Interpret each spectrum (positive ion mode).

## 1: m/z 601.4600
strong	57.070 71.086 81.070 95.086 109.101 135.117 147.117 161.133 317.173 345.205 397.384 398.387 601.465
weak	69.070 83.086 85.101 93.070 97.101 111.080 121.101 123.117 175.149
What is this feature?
By mass alone: 161.133 C12H17+, 147.117 C11H15+, 135.117 C10H15+, 123.117 C9H15+, 109.101 C8H13+, 97.101 C7H13+, 95.086 C7H11+, 93.070 C7H9+, 85.101 C6H13+, 83.086 C6H11+, 81.070 C6H9+, 71.086 C5H11+, 69.070 C5H9+, 57.070 C4H9+. No confident formula. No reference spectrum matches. Retention time: 375 s.

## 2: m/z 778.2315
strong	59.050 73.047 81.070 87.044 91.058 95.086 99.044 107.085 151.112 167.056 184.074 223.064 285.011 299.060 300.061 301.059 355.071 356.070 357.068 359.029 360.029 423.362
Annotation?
By mass alone: 151.112 C10H15O+, 107.085 C8H11+, 95.086 C7H11+, 87.044 C4H7O2+, 81.070 C6H9+, 59.050 C3H7O+. No confident formula. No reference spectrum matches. Retention time: 382 s.

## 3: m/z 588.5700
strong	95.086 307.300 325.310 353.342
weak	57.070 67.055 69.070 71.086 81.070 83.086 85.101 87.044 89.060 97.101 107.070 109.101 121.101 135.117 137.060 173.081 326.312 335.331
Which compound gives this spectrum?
Ranked ion formulas (unconfirmed): C39H74NO2+ (88% of fragment height). Under C39H74NO2+: fragment formulas: 353.342 C23H45O2+, 335.331 C23H43O+, 325.310 C21H41O2+, 307.300 C21H39O+, 137.060 C8H9O2+, 135.117 C10H15+, 109.101 C8H13+, 97.101 C7H13+, 95.086 C7H11+, 87.044 C4H7O2+, 85.101 C6H13+, 83.086 C6H11+, 81.070 C6H9+, 71.086 C5H11+, 69.070 C5H9+, 67.055 C5H7+, 57.070 C4H9+. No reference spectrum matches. Retention time: 385 s.

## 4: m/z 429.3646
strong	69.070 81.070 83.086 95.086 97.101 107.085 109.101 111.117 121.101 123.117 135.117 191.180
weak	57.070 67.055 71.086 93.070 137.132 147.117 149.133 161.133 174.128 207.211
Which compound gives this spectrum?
By mass alone: 174.128 C12H16N+, 161.133 C12H17+, 149.133 C11H17+, 147.117 C11H15+, 137.132 C10H17+, 135.117 C10H15+, 123.117 C9H15+, 111.117 C8H15+, 109.101 C8H13+, 107.085 C8H11+, 97.101 C7H13+, 95.086 C7H11+, 93.070 C7H9+, 83.086 C6H11+, 81.070 C6H9+, 71.086 C5H11+, 69.070 C5H9+, 67.055 C5H7+, 57.070 C4H9+. No confident formula. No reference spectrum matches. Retention time: 392 s.

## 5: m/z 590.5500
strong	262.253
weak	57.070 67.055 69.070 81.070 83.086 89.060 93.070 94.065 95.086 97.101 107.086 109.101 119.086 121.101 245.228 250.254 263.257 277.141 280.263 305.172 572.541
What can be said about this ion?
A weak lead: Cer 38:3;O2, C38H71NO3, [M+H]+. Retention time: 404 s.
Peak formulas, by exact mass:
- 67.055: C5H7+
- 69.070: C5H9+
- 81.070: C6H9+
- 83.086: C6H11+
- 93.070: C7H9+
- 94.065: C6H8N+
- 95.086: C7H11+
- 97.101: C7H13+
- 107.086: C8H11+
- 119.086: C9H11+
- 245.228: C18H29+
- 250.254: C17H32N+
- 262.253: C18H32N+
- 280.263: C18H34NO+
- 572.541: C38H70NO2+ loss of H2O

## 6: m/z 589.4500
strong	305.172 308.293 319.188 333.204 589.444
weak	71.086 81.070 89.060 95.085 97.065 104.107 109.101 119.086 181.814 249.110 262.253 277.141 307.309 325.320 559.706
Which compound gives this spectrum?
By mass alone: 119.086 C9H11+, 109.101 C8H13+, 104.107 C5H14NO+, 97.065 C6H9O+, 95.085 C7H11+, 89.060 C4H9O2+, 81.070 C6H9+, 71.086 C5H11+. No confident formula. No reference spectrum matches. Retention time: 410 s.

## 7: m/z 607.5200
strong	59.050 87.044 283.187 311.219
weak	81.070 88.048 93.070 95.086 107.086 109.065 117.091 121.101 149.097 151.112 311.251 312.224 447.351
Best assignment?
By mass alone: 95.086 C7H11+, 87.044 C4H7O2+, 81.070 C6H9+, 59.050 C3H7O+. No confident formula. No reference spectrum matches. Retention time: 427 s.

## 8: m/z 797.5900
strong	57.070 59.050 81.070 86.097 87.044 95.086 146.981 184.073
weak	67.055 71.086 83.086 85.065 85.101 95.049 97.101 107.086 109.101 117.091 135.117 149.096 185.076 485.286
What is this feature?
By mass alone: 109.101 C8H13+, 107.086 C8H11+, 97.101 C7H13+, 95.086 C7H11+, 87.044 C4H7O2+, 86.097 C5H12N+, 85.101 C6H13+, 83.086 C6H11+, 81.070 C6H9+, 71.086 C5H11+, 67.055 C5H7+, 59.050 C3H7O+, 57.070 C4H9+. No confident formula. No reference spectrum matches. Retention time: 428 s.

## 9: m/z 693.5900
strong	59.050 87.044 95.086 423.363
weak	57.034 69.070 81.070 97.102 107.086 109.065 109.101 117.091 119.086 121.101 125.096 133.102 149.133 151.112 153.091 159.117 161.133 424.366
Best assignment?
By mass alone: 149.133 C11H17+, 119.086 C9H11+, 117.091 C6H13O2+, 109.101 C8H13+, 107.086 C8H11+, 95.086 C7H11+, 87.044 C4H7O2+, 81.070 C6H9+, 59.050 C3H7O+, 57.034 C3H5O+. No confident formula. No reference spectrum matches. Retention time: 444 s.

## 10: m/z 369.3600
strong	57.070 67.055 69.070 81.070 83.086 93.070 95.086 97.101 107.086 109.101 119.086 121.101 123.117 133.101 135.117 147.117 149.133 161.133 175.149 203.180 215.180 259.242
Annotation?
By mass alone: 161.133 C12H17+, 149.133 C11H17+, 147.117 C11H15+, 135.117 C10H15+, 123.117 C9H15+, 119.086 C9H11+, 109.101 C8H13+, 107.086 C8H11+, 97.101 C7H13+, 95.086 C7H11+, 93.070 C7H9+, 83.086 C6H11+, 81.070 C6H9+, 69.070 C5H9+, 67.055 C5H7+, 57.070 C4H9+. No confident formula. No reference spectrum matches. Retention time: 448 s.

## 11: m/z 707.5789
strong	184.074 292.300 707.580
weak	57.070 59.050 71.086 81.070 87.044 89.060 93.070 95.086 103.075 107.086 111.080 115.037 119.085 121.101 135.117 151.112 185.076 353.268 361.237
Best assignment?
By mass alone: 135.117 C10H15+, 119.085 C9H11+, 107.086 C8H11+, 95.086 C7H11+, 93.070 C7H9+, 89.060 C4H9O2+, 87.044 C4H7O2+, 81.070 C6H9+, 71.086 C5H11+, 59.050 C3H7O+, 57.070 C4H9+. No confident formula. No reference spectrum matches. Retention time: 450 s.

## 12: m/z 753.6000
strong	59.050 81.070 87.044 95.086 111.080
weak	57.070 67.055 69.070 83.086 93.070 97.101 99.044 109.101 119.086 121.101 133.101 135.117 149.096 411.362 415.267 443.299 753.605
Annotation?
By mass alone: 135.117 C10H15+, 119.086 C9H11+, 109.101 C8H13+, 97.101 C7H13+, 95.086 C7H11+, 93.070 C7H9+, 87.044 C4H7O2+, 83.086 C6H11+, 81.070 C6H9+, 69.070 C5H9+, 67.055 C5H7+, 59.050 C3H7O+, 57.070 C4H9+. Ranked ion formulas (unconfirmed): C48H81O6+ (93% of fragment height); C43H81N2O8+ (100% of fragment height). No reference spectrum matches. Retention time: 456 s.

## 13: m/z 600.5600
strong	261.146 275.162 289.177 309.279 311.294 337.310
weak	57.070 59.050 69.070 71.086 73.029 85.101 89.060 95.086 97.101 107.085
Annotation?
By mass alone: 107.085 C8H11+, 97.101 C7H13+, 95.086 C7H11+, 89.060 C4H9O2+, 85.101 C6H13+, 73.029 C3H5O2+, 71.086 C5H11+, 69.070 C5H9+, 59.050 C3H7O+, 57.070 C4H9+. No confident formula. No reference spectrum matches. Retention time: 457 s.

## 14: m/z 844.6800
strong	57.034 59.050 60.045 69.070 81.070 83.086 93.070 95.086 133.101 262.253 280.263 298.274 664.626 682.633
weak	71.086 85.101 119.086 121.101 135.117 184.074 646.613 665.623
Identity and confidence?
Best ion formula, uncertain: C48H95NO8P+. This spectrum alone may not be enough to confirm it. Retention time: 457 s.
Peak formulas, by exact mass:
- 57.034: C3H5O+
- 59.050: C3H7O+
- 60.045: C2H6NO+
- 69.070: C5H9+
- 71.086: C5H11+
- 81.070: C6H9+
- 83.086: C6H11+
- 85.101: C6H13+
- 93.070: C7H9+
- 95.086: C7H11+
- 119.086: C9H11+
- 135.117: C10H15+
- 184.074: C5H15NO4P+
- 262.253: C18H32N+
- 280.263: C18H34NO+
- 298.274: C18H36NO2+
- 646.613: C42H80NO3+
- 664.626: C42H82NO4+
- 665.623: C46H81O2+
- 682.633: C42H84NO5+

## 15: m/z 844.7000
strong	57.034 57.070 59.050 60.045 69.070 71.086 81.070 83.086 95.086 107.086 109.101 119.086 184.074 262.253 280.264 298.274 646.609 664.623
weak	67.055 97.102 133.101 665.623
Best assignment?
By mass alone: 119.086 C9H11+, 109.101 C8H13+, 107.086 C8H11+, 97.102 C7H13+, 95.086 C7H11+, 83.086 C6H11+, 81.070 C6H9+, 71.086 C5H11+, 69.070 C5H9+, 67.055 C5H7+, 60.045 C2H6NO+, 59.050 C3H7O+, 57.070 C4H9+, 57.034 C3H5O+. No confident formula. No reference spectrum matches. Retention time: 458 s.

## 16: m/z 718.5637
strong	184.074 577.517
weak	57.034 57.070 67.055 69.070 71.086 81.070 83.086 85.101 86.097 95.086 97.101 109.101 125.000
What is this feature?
By mass alone: 95.086 C7H11+, 86.097 C5H12N+, 85.101 C6H13+, 81.070 C6H9+, 71.086 C5H11+, 57.070 C4H9+. No confident formula. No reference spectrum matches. Retention time: 465 s.

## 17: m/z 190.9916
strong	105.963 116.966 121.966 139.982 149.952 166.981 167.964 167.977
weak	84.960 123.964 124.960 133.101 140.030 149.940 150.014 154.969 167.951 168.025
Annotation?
Likely inorganic or metal-containing ion. Retention time: 495 s.

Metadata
Organism: Homo sapiens
Instrument: Q Exactive
Extract: ethanol-water (9:1)
Material: arm skin
Clinical group: healthy
Method: C18 positive ESI, Q Exactive
Project: Amerindians UrbanizationGradient
